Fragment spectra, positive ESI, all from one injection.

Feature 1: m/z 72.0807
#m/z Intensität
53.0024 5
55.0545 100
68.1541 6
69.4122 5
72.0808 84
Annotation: Ion formula C4H10N+; adduct and structure open. This scan alone may not settle the call. RT = 14.8 min.
Annotated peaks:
- 55.0545: C4H7+
- 72.0808: C4H10N+ (precursor)

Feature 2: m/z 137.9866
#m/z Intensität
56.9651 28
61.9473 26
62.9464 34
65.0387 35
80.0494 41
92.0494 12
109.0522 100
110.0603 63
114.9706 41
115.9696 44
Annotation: Formula: undetermined. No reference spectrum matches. RT = 0.8 min

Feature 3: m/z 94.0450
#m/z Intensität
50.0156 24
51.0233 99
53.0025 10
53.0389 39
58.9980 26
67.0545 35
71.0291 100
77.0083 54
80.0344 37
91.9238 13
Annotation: Formula: undetermined. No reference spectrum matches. RT = 11.5 min

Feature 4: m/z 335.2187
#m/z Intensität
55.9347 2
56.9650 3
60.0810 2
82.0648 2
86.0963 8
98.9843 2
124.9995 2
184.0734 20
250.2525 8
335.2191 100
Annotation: Reads as metal adduct ion. RT = 10.6 min

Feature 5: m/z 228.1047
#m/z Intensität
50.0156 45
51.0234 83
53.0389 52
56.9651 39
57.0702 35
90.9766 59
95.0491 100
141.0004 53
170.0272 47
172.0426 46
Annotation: Best ion formula, uncertain: C11H18NO2S+. Likely class: Benzene and substituted derivatives. RT = 0.7 min.
Annotated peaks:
- 50.0156: C4H2+•
- 51.0234: C4H3+
- 53.0389: C4H5+
- 57.0702: C4H9+
- 95.0491: C6H7O+
- 141.0004: C6H5O2S+
- 170.0272: C7H8NO2S+
- 172.0426: C7H10NO2S+

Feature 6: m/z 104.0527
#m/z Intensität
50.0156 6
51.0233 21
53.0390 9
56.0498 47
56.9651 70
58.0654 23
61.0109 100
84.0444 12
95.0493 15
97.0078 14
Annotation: Likely formula C4H9NS ([M+H]+, ion C4H10NS+). RT = 1.7 min.
Annotated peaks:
- 51.0233: C4H3+
- 53.0390: C4H5+
- 56.0498: C3H6N+
- 58.0654: C3H8N+
- 61.0109: C2H5S+
Possible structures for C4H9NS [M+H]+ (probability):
- CSCCC=N (in silico) (0.15)
- 1-(methylsulfanylmethyl)aziridine, CSCN1CC1 (0.08)
- N-(methylsulfanylmethyl)ethenamine, C=CNCSC (0.07)
- not listed (0.70)

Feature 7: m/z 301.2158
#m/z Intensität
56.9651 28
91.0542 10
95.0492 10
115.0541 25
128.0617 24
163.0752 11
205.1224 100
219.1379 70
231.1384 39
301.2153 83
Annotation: Best ion formula, uncertain: C20H29O2+. RT = 13.3 min.
Annotated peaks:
- 91.0542: C7H7+
- 95.0492: C6H7O+
- 115.0541: C9H7+
- 128.0617: C10H8+•
- 163.0752: C10H11O2+
- 205.1224: C13H17O2+
- 219.1379: C14H19O2+
- 231.1384: C15H19O2+
- 301.2153: C20H29O2+ (precursor)

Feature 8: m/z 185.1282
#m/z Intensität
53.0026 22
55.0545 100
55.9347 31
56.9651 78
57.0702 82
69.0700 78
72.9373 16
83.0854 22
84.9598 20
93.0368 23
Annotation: Likely formula C9H16N2O2 ([M+H]+, ion C9H17N2O2+). RT = 5.4 min.
Annotated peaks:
- 53.0026: C3HO+
- 55.0545: C4H7+
- 57.0702: C4H9+
- 69.0700: C5H9+
- 83.0854: C6H11+
Possible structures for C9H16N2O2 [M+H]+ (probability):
- Apronal, C=CCC(C(=O)NC(N)=O)C(C)C (0.26)
- not listed (0.74)

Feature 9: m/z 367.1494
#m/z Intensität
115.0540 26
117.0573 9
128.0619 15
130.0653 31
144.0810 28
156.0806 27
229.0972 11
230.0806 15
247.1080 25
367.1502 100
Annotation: Best ion formula, uncertain: C17H23N2O7+. RT = 3.0 min.
Annotated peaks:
- 115.0540: C9H7+
- 117.0573: C8H7N+•
- 128.0619: C10H8+•
- 130.0653: C9H8N+
- 144.0810: C10H10N+
- 156.0806: C11H10N+
- 229.0972: C13H13N2O2+
- 230.0806: C13H12NO3+
- 247.1080: C13H15N2O3+
- 367.1502: C17H23N2O7+ (precursor)
Possible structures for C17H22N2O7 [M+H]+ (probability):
- Tryptophan 2-C-mannoside, NC(Cc1c(C2OC(CO)C(O)C(O)C2O)[nH]c2ccccc12)C(=O)O (0.18)
- NC(Cc1c[nH]c2ccccc12)C(=O)C(O)C(=O)C(O)C(O)C(O)CO (0.17)
- O=C(O)C1Cc2c([nH]c3ccccc23)C(C(O)C(O)C(O)C(O)CO)N1 (0.05)
- NC(Cc1c[nH]c2ccccc12)C(=O)C(=O)C(O)C(O)C(O)C(O)CO (0.05)
- not listed (0.55)

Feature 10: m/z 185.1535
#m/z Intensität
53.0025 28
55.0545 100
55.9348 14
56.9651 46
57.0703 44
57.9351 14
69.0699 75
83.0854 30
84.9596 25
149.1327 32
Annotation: Tentatively delta-Undecalactone, CCCCCCC1CCCC(=O)O1 or a related isomer (C11H20O2, [M+H]+). Likely class: Lactones. RT = 9.0 min.
Annotated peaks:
- 53.0025: C3HO+
- 55.0545: C4H7+
- 57.0703: C4H9+
- 69.0699: C5H9+
- 83.0854: C6H11+
- 149.1327: C11H17+
Possible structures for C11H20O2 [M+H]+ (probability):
- delta-Undecalactone, CCCCCCC1CCCC(=O)O1 (0.21)
- 3,7-dimethyloct-6-en-1-yl formate, CC(C)=CCCC(C)CCOC=O (0.03)
- gamma-Undecalactone, CCCCCCCC1CCC(=O)O1 (0.03)
- not listed (0.73)

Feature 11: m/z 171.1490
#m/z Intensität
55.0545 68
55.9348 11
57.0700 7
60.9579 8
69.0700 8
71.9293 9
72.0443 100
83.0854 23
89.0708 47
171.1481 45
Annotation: Likely formula C9H18N2O ([M+H]+, ion C9H19N2O+). RT = 10.5 min.
Annotated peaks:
- 55.0545: C4H7+
- 57.0700: C4H9+
- 69.0700: C5H9+
- 72.0443: C3H6NO+
- 83.0854: C6H11+
- 89.0708: C3H9N2O+
- 171.1481: C9H19N2O+ (precursor)
Possible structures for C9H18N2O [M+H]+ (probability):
- 3-Cyclohexyl-1,1-dimethylurea, CN(C)C(=O)NC1CCCCC1 (0.44)
- not listed (0.56)

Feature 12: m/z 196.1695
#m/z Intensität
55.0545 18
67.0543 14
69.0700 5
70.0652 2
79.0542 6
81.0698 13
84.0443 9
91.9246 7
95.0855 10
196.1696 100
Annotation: Likely formula C12H21NO ([M+H]+, ion C12H22NO+). RT = 8.2 min.
Annotated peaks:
- 55.0545: C4H7+
- 67.0543: C5H7+
- 69.0700: C5H9+
- 70.0652: C4H8N+
- 79.0542: C6H7+
- 81.0698: C6H9+
- 84.0443: C4H6NO+
- 95.0855: C7H11+
- 196.1696: C12H22NO+ (precursor)
Possible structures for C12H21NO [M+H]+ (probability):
- 5-[(E)-oct-1-enyl]pyrrolidin-2-one, CCCCCCC=CC1CCC(=O)N1 (0.16)
- not listed (0.84)

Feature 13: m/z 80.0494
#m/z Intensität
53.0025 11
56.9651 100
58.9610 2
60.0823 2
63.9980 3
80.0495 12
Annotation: Best ion formula, uncertain: C5H6N+. The call may need more than this one scan. Much of the strong signal is not assigned to this ion. RT = 5.2 min

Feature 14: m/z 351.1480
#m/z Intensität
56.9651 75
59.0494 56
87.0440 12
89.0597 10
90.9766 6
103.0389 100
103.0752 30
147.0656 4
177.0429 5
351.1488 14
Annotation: Low-mass fragments fit 103.0752 C5H11O2+, 103.0389 C4H7O3+, 89.0597 C4H9O2+, 87.0440 C4H7O2+, 59.0494 C3H7O+. Formula: undetermined. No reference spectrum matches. RT = 6.3 min

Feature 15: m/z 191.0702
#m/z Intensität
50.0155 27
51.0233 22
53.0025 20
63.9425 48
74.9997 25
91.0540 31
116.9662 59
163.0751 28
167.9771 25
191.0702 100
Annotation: Best ion formula, uncertain: C11H11O3+. RT = 7.6 min.
Annotated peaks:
- 50.0155: C4H2+•
- 51.0233: C4H3+
- 53.0025: C3HO+
- 91.0540: C7H7+
- 163.0751: C10H11O2+
- 191.0702: C11H11O3+ (precursor)
Possible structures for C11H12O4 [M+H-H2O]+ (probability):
- 3,4-Dimethoxycinnamic acid, COc1ccc(C=CC(=O)O)cc1OC (0.28)
- not listed (0.72)

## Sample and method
Sample origin: Homo sapiens
Acquired on: Q Exactive
Material: plasma
Clinical group: first episode psychosis
Study: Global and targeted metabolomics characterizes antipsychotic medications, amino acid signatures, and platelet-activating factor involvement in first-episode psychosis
